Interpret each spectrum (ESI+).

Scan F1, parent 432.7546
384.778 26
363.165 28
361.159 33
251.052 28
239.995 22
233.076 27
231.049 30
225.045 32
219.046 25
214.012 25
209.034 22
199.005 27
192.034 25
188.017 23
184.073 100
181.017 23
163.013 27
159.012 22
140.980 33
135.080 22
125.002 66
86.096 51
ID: Formula: undetermined. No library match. Observed at 638 s.

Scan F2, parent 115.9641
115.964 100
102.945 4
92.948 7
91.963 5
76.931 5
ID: Reads as inorganic or metal-containing ion. Confidence 0.65. Observed at 640 s.

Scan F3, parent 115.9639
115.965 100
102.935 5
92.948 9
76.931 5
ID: Reads as inorganic or metal-containing ion. A better scan would help confirm this. Confidence 0.78. Observed at 641 s.

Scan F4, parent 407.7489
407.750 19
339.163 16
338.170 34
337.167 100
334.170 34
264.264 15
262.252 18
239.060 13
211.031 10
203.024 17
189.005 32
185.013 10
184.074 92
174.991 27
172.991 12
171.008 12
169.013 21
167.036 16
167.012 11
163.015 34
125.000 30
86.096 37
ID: Formula: undetermined. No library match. Observed at 642 s.

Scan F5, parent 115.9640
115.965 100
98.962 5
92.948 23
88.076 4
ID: Reads as inorganic or metal-containing ion. A better scan would help confirm this. Confidence 0.78. Observed at 643 s.

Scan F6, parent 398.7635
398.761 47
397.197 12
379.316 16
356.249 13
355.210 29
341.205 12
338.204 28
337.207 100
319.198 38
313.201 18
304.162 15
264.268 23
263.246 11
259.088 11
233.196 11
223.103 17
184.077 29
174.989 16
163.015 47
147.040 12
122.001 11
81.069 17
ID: Formula: undetermined. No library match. Observed at 655 s.

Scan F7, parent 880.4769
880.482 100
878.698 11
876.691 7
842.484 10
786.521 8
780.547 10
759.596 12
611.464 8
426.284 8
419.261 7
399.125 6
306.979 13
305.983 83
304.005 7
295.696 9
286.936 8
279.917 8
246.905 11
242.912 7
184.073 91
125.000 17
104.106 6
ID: Formula: undetermined. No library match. Observed at 662 s.

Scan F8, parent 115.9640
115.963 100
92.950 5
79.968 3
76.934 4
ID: Reads as inorganic or metal-containing ion. A better scan would help confirm this. Confidence 0.78. Observed at 673 s.

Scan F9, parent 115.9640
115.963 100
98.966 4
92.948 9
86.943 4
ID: Reads as inorganic or metal-containing ion. A better scan would help confirm this. Confidence 0.78. Observed at 674 s.

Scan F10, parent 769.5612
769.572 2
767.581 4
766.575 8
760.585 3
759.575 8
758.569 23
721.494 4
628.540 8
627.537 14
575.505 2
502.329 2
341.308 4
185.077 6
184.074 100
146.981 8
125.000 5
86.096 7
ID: Ion formula probably C41H83KN2O6P+. Another ion of the same compound would help confirm this. Confidence 0.64. Observed at 675 s.
Assigned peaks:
  86.096 C5H12N+

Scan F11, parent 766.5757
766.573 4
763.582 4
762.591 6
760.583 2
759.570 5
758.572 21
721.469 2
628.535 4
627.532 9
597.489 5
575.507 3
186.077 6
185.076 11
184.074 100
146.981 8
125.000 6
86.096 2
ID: Ion formula probably C44H81NO7P+. Class: Glycerophospholipids. Confidence 0.87. Observed at 676 s.
Assigned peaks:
  125.000 C2H6O4P+
  627.532 C41H71O4+ (loss of C3H10NO3P)
  766.573 C44H81NO7P+ (precursor)

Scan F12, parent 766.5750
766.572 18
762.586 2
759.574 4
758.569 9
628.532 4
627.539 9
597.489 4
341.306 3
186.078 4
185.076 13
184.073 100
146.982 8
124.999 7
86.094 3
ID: Ion formula probably C44H81NO7P+. Confidence 0.87. Observed at 681 s.
Assigned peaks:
  124.999 C2H6O4P+
  597.489 C39H65O4+ (loss of C5H16NO3P)
  628.532 C40H70NO4+ (loss of C4H11O3P)
  766.572 C44H81NO7P+ (precursor)

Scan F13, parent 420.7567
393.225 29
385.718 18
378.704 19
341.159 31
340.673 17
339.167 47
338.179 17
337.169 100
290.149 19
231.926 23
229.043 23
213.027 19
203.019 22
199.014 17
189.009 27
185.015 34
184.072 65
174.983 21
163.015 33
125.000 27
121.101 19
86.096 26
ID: Neutral losses: H2O + NH3 to 385.718. Formula: undetermined. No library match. Observed at 686 s.

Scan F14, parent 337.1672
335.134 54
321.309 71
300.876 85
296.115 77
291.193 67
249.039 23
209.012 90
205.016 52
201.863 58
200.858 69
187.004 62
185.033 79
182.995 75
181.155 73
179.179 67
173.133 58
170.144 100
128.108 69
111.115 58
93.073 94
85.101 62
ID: Formula: undetermined. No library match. Observed at 687 s.

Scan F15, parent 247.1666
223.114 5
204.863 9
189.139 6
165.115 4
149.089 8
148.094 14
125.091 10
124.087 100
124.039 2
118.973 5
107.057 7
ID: Ion formula probably C12H19N6+. A better scan would help confirm this. Confidence 0.90. Observed at 697 s.
Assigned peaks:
  124.087 C6H10N3+ (loss of C6H9N3)

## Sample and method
Source: Homo sapiens
Instrument: maXis 4G
Preparation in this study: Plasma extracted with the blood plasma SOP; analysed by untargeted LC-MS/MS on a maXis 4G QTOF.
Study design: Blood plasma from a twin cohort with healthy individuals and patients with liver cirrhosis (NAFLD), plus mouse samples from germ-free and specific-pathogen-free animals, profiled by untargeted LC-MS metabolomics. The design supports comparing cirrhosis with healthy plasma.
Material: blood plasma
Clinical group: liver cirrhosis
Project: Nobel twin study blood plasma
Tags: blood, serum, twins, NAFLD, Cirrhosis
